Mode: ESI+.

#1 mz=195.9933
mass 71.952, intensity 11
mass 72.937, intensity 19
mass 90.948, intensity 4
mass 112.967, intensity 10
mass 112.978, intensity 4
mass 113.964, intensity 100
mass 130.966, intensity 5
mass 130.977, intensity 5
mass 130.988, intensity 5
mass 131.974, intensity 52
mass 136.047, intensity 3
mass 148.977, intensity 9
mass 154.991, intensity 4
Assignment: Likely inorganic or metal-containing ion. Eluted at 336 s.

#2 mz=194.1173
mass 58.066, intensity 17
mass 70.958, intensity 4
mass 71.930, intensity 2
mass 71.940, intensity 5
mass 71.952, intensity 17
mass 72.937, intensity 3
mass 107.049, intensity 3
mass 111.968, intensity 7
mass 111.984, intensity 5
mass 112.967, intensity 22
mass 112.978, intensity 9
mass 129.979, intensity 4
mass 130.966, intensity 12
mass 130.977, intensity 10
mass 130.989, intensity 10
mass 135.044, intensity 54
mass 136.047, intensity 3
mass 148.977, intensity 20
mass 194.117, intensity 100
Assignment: Likely formula C11H16NO2 ([M]+, ion C11H16NO2+). Eluted at 339 s.

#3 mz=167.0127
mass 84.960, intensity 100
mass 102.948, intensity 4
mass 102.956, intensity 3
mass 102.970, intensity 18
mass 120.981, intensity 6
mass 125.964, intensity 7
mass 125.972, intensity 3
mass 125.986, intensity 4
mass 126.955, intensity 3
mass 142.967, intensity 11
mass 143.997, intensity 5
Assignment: Likely inorganic or metal-containing ion. Eluted at 339 s.

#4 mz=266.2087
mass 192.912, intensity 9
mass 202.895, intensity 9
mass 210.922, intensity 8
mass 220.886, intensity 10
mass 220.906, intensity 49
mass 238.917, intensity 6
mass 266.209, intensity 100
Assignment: The ion is C14H29NNaO2+. Another ion of the same compound would help confirm this. Eluted at 341 s.

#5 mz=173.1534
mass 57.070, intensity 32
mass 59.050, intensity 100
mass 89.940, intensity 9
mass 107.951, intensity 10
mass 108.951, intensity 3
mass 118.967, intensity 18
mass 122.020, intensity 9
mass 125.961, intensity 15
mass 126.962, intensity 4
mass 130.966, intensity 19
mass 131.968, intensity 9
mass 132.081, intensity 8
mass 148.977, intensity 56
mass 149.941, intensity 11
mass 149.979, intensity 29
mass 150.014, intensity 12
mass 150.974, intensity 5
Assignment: Likely formula C10H20O2 ([M+H]+, ion C10H21O2+). Some main peaks are unassigned, so the spectrum may be mixed. Eluted at 341 s.

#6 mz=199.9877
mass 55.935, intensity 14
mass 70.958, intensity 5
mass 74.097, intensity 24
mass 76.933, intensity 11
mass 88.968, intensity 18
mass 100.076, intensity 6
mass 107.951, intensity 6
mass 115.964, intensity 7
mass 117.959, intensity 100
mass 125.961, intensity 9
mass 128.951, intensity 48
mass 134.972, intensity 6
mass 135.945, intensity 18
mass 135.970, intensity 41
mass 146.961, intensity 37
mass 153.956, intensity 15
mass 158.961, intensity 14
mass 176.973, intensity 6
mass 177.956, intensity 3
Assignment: Likely inorganic or metal-containing ion. Eluted at 341 s.

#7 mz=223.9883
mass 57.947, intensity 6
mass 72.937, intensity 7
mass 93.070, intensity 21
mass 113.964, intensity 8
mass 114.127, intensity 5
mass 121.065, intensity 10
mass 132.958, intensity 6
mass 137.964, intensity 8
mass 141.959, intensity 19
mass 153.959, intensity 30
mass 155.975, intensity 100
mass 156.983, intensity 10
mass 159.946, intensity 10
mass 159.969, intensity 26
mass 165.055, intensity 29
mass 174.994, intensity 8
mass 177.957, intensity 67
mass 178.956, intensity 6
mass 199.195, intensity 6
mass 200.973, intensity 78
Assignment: Likely inorganic or metal-containing ion. Eluted at 342 s.

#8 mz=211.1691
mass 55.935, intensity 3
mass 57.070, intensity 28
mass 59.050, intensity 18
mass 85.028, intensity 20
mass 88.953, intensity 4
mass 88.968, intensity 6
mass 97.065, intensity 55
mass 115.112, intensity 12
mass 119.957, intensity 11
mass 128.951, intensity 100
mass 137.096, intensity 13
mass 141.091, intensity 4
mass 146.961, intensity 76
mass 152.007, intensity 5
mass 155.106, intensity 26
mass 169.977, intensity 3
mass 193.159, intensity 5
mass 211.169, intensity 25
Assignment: Likely formula C13H22O2 ([M+H]+, ion C13H23O2+). Eluted at 344 s.

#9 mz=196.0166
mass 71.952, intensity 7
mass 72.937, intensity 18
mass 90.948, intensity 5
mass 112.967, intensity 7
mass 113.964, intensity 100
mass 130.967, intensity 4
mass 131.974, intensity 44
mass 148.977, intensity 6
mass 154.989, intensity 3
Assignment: Likely inorganic or metal-containing ion. Eluted at 345 s.

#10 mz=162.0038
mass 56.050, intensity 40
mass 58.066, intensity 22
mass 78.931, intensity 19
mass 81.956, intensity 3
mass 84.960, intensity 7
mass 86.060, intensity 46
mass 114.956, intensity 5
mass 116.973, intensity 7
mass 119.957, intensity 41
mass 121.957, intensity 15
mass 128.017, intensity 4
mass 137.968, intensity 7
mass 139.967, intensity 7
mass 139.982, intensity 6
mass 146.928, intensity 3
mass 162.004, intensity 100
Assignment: Mass differences fit C3H6 to 119.957. Ranked ion formulas (unconfirmed): C5H8NOS2+ 0.42. Eluted at 345 s.

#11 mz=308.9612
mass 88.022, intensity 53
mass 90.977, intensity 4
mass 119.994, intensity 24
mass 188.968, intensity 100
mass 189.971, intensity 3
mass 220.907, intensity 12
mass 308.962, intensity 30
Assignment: Likely inorganic or metal-containing ion. Eluted at 347 s.

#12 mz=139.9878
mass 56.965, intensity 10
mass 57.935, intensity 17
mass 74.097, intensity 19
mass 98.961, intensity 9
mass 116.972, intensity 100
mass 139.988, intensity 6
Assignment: Likely inorganic or metal-containing ion. A better scan would help confirm this. Eluted at 351 s.

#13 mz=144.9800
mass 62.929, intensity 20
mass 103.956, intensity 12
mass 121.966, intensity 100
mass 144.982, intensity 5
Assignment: Likely inorganic or metal-containing ion. Eluted at 352 s.

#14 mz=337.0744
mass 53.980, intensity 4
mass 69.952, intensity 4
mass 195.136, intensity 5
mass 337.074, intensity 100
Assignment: Likely siloxane background ion. A better scan would help confirm this. Eluted at 353 s.

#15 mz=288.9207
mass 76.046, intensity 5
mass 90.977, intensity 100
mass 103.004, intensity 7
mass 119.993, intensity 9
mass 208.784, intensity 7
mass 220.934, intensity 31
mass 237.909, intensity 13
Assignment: Likely inorganic or metal-containing ion. Eluted at 354 s.

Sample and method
MS platform: Q Exactive
Study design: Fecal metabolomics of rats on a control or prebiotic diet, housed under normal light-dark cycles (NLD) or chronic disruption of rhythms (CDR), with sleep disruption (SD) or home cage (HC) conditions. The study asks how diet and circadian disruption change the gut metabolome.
This injection: run type: blank
Study: ONR Primary - Rat - fecal
Tags: ONR, Stool, metabolomics, sleep, GNPS
MassIVE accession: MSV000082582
